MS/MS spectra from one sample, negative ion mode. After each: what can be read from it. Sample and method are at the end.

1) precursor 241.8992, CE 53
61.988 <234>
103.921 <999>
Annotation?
Reads as inorganic or metal-containing ion. Eluted at 1407 s.

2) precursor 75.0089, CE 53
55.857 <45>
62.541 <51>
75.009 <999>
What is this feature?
Composition C2H3O3-; not identified further. A better scan would help confirm this. Eluted at 1410 s.

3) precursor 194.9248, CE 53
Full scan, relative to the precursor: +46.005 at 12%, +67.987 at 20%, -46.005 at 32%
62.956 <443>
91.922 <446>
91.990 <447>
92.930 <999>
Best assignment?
Reads as inorganic or metal-containing ion. Eluted at 1410 s.

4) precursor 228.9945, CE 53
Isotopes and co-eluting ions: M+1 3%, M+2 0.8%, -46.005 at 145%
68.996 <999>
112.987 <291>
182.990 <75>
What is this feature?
Best ion formula, uncertain: C4H3F6O4-. Eluted at 1419 s.
Assigned peaks: 68.996 CF3-; 182.990 C3HF6O2- (loss of CH2O2)

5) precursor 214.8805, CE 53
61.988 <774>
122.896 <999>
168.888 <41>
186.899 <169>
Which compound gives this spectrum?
Reads as inorganic or metal-containing ion. Eluted at 1419 s.

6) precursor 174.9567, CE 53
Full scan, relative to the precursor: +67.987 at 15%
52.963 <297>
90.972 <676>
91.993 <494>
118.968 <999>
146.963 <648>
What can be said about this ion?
Best ion formula, uncertain: C2H5ClO5P-. Eluted at 1423 s.
Assigned peaks: 118.968 H5ClO3P- (loss of C2O2); 146.963 CH5ClO4P- (loss of CO)

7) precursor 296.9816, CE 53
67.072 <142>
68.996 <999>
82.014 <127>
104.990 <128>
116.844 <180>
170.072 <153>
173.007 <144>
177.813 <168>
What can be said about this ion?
Best ion formula, uncertain: C5H4F6NaO6-. Another ion of the same compound would help confirm this. Eluted at 1426 s.
Assigned peaks: 173.007 C4H4F3O4-

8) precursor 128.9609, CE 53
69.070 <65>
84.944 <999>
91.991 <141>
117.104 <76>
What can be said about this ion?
Reads as inorganic or metal-containing ion. A better scan would help confirm this. The spectrum may be mixed. Eluted at 1430 s.

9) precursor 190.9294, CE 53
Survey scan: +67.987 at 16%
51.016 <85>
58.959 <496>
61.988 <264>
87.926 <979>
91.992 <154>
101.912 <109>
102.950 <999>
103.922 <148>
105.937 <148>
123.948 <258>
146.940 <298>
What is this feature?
Reads as inorganic or metal-containing ion. Eluted at 1432 s.

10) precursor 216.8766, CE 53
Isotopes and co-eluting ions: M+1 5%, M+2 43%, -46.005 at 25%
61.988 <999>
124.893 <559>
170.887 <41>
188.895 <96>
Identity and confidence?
Reads as inorganic or metal-containing ion. Eluted at 1433 s.

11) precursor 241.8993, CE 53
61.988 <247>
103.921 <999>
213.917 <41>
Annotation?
Reads as inorganic or metal-containing ion. Eluted at 1433 s.

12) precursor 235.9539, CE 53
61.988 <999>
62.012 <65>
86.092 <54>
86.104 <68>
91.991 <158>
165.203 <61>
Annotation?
Formula candidates: C5H3ClN3O4S- 0.09. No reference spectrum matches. Eluted at 1439 s.

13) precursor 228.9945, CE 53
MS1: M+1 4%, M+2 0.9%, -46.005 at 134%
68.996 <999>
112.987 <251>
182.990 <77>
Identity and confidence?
Best ion formula, uncertain: C4H3F6O4-. Eluted at 1442 s.
Assigned peaks: 68.996 CF3-; 182.990 C3HF6O2- (loss of CH2O2)

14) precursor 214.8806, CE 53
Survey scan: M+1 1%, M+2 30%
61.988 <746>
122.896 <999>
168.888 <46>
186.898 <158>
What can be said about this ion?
Reads as inorganic or metal-containing ion. Eluted at 1442 s.

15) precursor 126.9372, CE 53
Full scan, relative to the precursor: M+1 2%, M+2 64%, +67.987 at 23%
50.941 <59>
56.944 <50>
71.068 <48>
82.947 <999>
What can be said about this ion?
Reads as inorganic or metal-containing ion. Eluted at 1445 s.

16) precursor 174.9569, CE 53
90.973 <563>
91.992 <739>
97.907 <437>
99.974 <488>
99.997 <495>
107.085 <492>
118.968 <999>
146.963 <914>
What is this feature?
Reads as inorganic or metal-containing ion. Eluted at 1452 s.

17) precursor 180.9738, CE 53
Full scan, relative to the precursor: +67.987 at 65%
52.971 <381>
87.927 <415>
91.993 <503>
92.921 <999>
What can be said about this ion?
Reads as inorganic or metal-containing ion. Eluted at 1455 s.

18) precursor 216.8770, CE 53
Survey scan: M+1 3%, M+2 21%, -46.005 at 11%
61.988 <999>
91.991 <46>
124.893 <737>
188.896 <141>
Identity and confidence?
Reads as inorganic or metal-containing ion. Eluted at 1458 s.

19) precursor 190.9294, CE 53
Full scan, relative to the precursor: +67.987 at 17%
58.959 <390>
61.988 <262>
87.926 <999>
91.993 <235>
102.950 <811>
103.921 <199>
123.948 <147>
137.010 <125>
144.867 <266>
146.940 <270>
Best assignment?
Reads as inorganic or metal-containing ion. Eluted at 1458 s.

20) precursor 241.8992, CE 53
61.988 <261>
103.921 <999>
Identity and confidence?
Reads as inorganic or metal-containing ion. Eluted at 1458 s.

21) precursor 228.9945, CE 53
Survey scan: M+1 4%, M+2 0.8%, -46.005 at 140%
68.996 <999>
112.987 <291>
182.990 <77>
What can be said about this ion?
Best ion formula, uncertain: C4H3F6O4-. Eluted at 1464 s.
Assigned peaks: 68.996 CF3-; 182.990 C3HF6O2- (loss of CH2O2)

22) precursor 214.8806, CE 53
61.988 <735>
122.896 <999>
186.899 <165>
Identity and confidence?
Reads as inorganic or metal-containing ion. Eluted at 1464 s.

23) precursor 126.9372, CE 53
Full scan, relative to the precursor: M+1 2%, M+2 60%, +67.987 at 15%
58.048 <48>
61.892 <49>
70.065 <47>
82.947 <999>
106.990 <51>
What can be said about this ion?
Reads as inorganic or metal-containing ion. Eluted at 1468 s.

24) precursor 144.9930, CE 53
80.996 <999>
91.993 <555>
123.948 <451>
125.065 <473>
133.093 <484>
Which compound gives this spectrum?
Best ion formula, uncertain: C8HO3-. Much of the strong signal is not assigned to this ion. Eluted at 1468 s.

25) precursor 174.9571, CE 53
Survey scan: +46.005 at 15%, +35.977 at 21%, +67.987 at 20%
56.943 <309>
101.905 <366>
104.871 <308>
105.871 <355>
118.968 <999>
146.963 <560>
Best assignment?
Reads as inorganic or metal-containing ion. Eluted at 1474 s.

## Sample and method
Acquired on: Thermo Q Exactive Orbitrap
Study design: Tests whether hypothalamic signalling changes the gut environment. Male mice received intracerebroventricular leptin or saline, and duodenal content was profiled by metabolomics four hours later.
Run type: pooled QC
Run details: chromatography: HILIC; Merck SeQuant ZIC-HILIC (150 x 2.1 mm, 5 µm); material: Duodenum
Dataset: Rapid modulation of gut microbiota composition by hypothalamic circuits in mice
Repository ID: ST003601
